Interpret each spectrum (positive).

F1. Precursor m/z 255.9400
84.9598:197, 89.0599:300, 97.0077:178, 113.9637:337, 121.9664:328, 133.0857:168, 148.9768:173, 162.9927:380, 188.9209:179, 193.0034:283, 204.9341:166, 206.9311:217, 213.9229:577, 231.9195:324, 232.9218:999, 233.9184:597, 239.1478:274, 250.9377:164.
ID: Reads as inorganic or metal-containing ion. RT = 266 s

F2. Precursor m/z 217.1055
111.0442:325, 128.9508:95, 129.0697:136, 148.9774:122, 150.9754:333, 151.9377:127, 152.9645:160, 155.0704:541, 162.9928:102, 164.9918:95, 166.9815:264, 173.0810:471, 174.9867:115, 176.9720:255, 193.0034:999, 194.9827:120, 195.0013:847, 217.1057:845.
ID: Tentative composition C10H17O5+. Some main peaks are unassigned, so the spectrum may be mixed. RT = 256 s

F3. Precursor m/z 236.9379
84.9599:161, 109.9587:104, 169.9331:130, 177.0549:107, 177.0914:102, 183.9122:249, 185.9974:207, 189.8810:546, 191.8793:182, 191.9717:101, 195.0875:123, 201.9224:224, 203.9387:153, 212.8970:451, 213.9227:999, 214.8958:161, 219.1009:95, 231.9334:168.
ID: Reads as inorganic or metal-containing ion. RT = 250 s

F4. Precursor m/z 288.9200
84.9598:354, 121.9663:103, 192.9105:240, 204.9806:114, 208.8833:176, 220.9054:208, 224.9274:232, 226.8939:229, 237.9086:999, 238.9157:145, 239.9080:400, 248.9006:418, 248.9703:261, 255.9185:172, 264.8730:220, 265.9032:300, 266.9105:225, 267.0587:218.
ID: Reads as inorganic or metal-containing ion. RT = 245 s

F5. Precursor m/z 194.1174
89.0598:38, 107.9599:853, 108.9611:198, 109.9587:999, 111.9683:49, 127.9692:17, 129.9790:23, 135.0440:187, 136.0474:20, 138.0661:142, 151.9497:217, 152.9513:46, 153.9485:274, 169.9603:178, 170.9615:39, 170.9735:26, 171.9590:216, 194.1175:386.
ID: Tentative composition C11H16NO2+. The call may need more than this one scan. Some main peaks are unassigned, so the spectrum may be mixed. RT = 278 s

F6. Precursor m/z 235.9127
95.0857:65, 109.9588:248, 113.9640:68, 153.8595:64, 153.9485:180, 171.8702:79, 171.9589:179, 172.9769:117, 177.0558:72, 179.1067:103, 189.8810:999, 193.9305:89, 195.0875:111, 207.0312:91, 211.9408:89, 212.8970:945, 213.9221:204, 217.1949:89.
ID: Reads as inorganic or metal-containing ion. RT = 279 s

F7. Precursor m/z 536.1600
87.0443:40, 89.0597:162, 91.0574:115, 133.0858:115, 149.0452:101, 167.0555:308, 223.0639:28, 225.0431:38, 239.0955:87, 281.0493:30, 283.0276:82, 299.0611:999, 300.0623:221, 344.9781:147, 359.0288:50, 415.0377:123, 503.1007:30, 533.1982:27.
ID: Reads as siloxane background ion. RT = 259 s

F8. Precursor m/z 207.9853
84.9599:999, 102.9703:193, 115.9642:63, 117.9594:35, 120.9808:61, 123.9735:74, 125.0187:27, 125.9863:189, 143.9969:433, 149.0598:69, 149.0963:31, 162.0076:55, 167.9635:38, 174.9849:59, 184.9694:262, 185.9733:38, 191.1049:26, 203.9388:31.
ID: Reads as inorganic or metal-containing ion. RT = 257 s

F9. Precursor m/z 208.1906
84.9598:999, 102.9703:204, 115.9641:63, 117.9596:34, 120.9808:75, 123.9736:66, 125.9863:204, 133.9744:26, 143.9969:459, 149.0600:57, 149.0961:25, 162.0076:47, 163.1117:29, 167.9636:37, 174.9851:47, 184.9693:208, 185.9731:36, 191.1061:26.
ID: Tentative composition C10H26NO3+. The call may need more than this one scan. Some main peaks are unassigned, so the spectrum may be mixed. RT = 261 s

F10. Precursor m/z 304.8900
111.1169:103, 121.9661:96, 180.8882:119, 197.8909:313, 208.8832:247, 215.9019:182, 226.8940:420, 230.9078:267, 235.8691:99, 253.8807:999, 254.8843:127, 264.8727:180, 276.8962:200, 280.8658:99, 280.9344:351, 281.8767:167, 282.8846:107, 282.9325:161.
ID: Reads as inorganic or metal-containing ion. RT = 252 s

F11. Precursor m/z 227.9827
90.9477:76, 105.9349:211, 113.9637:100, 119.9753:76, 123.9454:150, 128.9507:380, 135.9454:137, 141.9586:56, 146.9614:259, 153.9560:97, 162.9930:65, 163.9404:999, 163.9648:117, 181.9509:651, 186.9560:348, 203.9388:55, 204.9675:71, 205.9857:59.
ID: Reads as inorganic or metal-containing ion. RT = 247 s

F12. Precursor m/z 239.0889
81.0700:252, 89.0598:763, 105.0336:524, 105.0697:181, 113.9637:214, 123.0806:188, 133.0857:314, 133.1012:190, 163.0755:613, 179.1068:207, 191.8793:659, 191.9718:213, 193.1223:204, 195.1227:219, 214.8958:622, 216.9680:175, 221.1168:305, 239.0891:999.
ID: Tentative composition C10H16NaO5+. The call may need more than this one scan. RT = 270 s

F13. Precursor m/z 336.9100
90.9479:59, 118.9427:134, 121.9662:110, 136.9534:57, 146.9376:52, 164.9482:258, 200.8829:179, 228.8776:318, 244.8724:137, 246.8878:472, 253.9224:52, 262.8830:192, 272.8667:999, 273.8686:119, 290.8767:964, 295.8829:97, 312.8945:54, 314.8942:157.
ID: Reads as inorganic or metal-containing ion. RT = 275 s

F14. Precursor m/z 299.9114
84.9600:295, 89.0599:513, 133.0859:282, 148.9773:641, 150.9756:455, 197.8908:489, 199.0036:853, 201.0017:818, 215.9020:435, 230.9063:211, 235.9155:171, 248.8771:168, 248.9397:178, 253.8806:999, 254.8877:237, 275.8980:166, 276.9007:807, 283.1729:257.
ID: Reads as inorganic or metal-containing ion. RT = 243 s

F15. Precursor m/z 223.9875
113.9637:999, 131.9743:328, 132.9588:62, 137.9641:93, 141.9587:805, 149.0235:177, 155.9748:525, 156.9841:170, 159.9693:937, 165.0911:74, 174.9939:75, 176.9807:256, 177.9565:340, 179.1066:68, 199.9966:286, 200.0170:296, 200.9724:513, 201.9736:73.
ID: Reads as inorganic or metal-containing ion. RT = 242 s

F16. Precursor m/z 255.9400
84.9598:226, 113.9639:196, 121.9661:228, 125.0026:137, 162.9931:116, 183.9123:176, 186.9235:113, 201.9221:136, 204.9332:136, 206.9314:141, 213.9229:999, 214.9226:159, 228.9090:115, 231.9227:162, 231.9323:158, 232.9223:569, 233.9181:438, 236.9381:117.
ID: Reads as inorganic or metal-containing ion. RT = 245 s

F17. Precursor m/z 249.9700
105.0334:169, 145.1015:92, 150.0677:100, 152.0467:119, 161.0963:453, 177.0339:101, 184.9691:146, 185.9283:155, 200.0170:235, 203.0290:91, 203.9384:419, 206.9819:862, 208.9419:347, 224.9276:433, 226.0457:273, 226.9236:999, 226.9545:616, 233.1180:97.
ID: Reads as inorganic or metal-containing ion. RT = 261 s

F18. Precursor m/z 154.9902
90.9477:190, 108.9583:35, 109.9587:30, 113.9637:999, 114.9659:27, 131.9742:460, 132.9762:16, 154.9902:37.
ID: Reads as inorganic or metal-containing ion. RT = 276 s

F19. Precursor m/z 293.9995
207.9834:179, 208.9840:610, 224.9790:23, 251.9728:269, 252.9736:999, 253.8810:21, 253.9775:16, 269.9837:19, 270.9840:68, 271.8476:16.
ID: Reads as inorganic or metal-containing ion. RT = 241 s

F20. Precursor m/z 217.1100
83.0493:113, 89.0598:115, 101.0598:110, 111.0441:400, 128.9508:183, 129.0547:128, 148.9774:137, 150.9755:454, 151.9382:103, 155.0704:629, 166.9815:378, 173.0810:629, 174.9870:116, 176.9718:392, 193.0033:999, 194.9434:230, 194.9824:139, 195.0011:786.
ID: No formula scored well. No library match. RT = 243 s

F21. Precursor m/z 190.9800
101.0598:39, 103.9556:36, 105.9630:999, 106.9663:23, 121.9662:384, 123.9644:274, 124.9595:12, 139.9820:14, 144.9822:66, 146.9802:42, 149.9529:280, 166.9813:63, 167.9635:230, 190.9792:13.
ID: Reads as inorganic or metal-containing ion. RT = 267 s

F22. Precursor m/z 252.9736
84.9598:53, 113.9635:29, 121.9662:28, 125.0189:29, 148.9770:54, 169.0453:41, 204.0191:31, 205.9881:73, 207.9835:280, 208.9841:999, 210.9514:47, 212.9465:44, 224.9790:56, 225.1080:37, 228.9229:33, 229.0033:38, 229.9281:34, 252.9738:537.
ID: Reads as inorganic or metal-containing ion. RT = 252 s

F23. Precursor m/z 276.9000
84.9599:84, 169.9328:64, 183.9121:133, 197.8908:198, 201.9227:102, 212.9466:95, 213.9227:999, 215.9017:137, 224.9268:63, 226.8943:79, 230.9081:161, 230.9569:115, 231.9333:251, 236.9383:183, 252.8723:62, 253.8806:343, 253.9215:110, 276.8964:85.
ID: Reads as inorganic or metal-containing ion. RT = 246 s

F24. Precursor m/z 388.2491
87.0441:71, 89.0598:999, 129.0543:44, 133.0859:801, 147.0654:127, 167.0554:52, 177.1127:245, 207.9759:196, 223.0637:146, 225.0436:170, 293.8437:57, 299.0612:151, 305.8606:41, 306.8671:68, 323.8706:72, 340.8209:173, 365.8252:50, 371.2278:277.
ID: Candidate ion formulas, none certain: C20H38NO4S+ (score 0.15, explains 49%). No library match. RT = 242 s

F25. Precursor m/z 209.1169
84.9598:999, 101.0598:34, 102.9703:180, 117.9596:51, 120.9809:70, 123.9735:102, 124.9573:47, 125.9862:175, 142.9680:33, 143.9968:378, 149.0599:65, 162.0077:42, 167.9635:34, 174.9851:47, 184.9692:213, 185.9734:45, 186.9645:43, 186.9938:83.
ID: Tentative composition C12H17O3+. The call may need more than this one scan. Some main peaks are unassigned, so the spectrum may be mixed. RT = 264 s

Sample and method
MS platform: Q Exactive
Run type: blank
Project: ONR RatStudy
